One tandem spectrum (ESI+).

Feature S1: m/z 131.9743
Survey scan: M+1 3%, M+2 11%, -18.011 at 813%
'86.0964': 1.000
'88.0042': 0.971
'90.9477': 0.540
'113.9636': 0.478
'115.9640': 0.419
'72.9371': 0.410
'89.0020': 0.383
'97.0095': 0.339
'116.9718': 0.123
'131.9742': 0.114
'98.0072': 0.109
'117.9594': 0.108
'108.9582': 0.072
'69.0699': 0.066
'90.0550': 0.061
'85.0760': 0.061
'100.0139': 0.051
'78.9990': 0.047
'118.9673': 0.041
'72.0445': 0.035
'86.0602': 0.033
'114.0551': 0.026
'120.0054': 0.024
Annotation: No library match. No formula scored well. Losses from the precursor: H2O to 113.9636. Observed at 2306 s. CE 25.

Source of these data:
Species: Homo sapiens
Acquired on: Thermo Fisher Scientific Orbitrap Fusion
This injection: material: infant stool; extract: methanol; clinical group: maternal vitamin D sufficient (25-D >45 ng/mL); sample source: Infant Stool MS Ionization; vitamin d status: High; chromatography: Reversed phase; Phenomenex Luna C18 (100 mm x 1 mm, 3-micron, 100 angstrom Pore)
Study: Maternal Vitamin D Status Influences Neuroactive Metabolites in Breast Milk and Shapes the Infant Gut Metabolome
